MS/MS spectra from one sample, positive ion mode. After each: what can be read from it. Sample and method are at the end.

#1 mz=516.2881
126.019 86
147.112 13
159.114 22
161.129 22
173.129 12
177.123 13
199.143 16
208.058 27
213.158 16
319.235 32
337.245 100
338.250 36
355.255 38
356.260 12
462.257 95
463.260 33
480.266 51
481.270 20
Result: Mass differences fit 2 H2O to 480.266, 3 H2O to 462.257. By mass alone: 126.019 C5H4NO3+. Elutes at 4.0 min.

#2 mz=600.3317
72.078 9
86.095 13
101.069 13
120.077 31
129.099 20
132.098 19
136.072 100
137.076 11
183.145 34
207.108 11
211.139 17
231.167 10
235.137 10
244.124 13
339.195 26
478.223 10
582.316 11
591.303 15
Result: Tentative composition C31H46N5O7+. Another ion of the same compound would help confirm this. Elutes at 4.2 min.
Peaks: m/z 86.095 C5H12N+; m/z 207.108 C6H15N4O4+; m/z 211.139 C6H19N4O4+; m/z 235.137 C8H19N4O4+; m/z 244.124 C5H18N5O6+; m/z 339.195 C22H27O3+

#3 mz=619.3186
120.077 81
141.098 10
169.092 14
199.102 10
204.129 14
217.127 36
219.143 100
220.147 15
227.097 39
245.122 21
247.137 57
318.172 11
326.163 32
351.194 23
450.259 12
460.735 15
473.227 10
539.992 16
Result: Tentative composition C33H43N6O6+. Elutes at 4.0 min.
Peaks: m/z 199.102 C4H15N4O5+; m/z 217.127 C8H17N4O3+; m/z 219.143 C8H19N4O3+; m/z 227.097 C5H15N4O6+; m/z 245.122 C9H17N4O4+; m/z 247.137 C9H19N4O4+; m/z 326.163 C22H20N3+

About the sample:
Source: Mus musculus
Mass spectrometer: impact
Method: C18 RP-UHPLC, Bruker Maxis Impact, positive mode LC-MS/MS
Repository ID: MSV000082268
